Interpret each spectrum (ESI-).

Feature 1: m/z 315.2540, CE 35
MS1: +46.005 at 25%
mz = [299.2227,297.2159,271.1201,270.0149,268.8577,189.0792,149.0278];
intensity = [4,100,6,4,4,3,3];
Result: Tentative composition C18H35O4-. Some main peaks are unassigned, so the spectrum may be mixed. Observed at 5755 s.

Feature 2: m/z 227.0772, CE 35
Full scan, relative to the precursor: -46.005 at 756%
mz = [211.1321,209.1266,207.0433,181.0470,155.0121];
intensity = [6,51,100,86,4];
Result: Tentative composition C7H15O8-. Some main peaks are unassigned, so the spectrum may be mixed. Observed at 5576 s.

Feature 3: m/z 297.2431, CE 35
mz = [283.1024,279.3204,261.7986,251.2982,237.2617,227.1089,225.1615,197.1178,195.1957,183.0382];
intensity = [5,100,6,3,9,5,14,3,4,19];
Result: Tentative composition C18H33O3-. Some main peaks are unassigned, so the spectrum may be mixed. Observed at 5769 s.

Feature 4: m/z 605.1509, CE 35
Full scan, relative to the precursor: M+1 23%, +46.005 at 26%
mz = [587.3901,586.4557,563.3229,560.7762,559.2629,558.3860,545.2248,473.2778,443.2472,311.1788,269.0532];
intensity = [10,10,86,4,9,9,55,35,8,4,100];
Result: Tentative composition C28H29O15-. A better scan would help confirm this. Some main peaks are unassigned, so the spectrum may be mixed. Observed at 5798 s.

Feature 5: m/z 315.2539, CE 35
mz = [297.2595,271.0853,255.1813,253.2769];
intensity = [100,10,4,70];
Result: Tentative composition C18H35O4-. Some main peaks are unassigned, so the spectrum may be mixed. Observed at 5803 s.

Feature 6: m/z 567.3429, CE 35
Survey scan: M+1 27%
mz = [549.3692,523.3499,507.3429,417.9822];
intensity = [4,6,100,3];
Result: Tentative formulas, best first: C33H47N2O6- (39% of fragment height). Observed at 5602 s.

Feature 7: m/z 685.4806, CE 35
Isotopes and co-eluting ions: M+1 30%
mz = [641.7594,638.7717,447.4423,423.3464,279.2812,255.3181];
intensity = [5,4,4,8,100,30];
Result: Tentative composition C38H70O8P-. A better scan would help confirm this. Some main peaks are unassigned, so the spectrum may be mixed. Observed at 5544 s.

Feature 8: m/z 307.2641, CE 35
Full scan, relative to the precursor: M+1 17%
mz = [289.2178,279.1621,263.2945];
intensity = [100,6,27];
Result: Tentative composition C20H35O2-. Some main peaks are unassigned, so the spectrum may be mixed. Observed at 5845 s.

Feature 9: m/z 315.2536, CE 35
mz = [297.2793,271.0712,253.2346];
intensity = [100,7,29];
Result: Tentative composition C18H35O4-. Some main peaks are unassigned, so the spectrum may be mixed. Observed at 5718 s.

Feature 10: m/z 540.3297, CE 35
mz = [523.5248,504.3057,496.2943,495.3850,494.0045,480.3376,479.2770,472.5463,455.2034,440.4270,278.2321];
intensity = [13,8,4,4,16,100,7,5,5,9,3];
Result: Tentative composition C25H51NO9P-. A better scan would help confirm this. Some main peaks are unassigned, so the spectrum may be mixed. The spectrum may be mixed. Observed at 5626 s.

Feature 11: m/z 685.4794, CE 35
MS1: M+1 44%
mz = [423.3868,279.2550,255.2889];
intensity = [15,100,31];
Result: Tentative composition C38H70O8P-. A better scan would help confirm this. Some main peaks are unassigned, so the spectrum may be mixed. Observed at 5619 s.

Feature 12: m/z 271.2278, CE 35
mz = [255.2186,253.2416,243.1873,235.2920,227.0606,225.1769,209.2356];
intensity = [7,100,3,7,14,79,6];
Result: Tentative composition C16H31O3-. Some main peaks are unassigned, so the spectrum may be mixed. Observed at 5587 s.

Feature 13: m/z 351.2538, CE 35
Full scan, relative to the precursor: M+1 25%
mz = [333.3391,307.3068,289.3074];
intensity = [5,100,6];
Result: Tentative composition C21H35O4-. Some main peaks are unassigned, so the spectrum may be mixed. Observed at 5839 s.

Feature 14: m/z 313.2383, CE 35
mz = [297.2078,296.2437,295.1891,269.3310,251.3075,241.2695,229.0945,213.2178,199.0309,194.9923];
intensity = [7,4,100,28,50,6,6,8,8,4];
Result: Tentative composition C18H33O4-. Some main peaks are unassigned, so the spectrum may be mixed. Observed at 5528 s.

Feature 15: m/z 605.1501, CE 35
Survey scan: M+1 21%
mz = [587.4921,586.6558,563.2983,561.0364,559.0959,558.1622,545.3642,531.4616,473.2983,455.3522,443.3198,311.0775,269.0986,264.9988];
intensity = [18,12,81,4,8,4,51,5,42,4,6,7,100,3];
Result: Tentative composition C28H29O15-. A better scan would help confirm this. Some main peaks are unassigned, so the spectrum may be mixed. Observed at 5728 s.

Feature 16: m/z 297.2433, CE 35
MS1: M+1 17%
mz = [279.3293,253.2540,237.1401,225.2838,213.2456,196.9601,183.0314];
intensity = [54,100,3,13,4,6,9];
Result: Tentative composition C18H33O3-. This ion alone may not settle the call. Estimated probability 0.56. Observed at 5837 s.

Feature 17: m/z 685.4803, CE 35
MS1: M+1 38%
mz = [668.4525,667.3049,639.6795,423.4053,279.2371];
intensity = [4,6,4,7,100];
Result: Tentative composition C38H70O8P-. Some main peaks are unassigned, so the spectrum may be mixed. Observed at 5773 s.

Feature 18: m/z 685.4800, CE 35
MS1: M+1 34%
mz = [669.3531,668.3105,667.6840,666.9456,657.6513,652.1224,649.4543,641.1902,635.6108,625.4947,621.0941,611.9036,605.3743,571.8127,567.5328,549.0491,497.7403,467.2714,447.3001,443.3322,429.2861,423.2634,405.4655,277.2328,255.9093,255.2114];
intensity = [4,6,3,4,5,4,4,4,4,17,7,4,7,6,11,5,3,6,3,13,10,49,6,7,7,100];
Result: Likely CCCCCC=CCC=CCCCCCCCC(=O)OC(COC(=O)CCCCCCCCCCCCCCC)COP(=O)(O)OC or a close isomer (C38H71O8P, [M-H]-). A better scan would help confirm this. Estimated probability 0.71. Observed at 5509 s.
Structure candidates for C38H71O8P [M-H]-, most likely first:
- CCCCCC=CCC=CCCCCCCCC(=O)OC(COC(=O)CCCCCCCCCCCCCCC)COP(=O)(O)OC (0.07)
- none of these (0.93)

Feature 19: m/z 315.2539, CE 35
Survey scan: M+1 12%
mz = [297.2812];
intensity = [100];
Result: Tentative composition C18H35O4-. Some main peaks are unassigned, so the spectrum may be mixed. Observed at 5681 s.

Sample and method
Listed for the study as a whole: Petroselinum crispum, blank sample
MS platform: LTQ-FT (Thermo Fisher Scientific)
Sample metadata: tissue: root; cultivar: Paramount; treatment: cultivation shelf grown, 15N labeled; organism: Petroselinum crispum
Project: LC-MS analysis of parsley
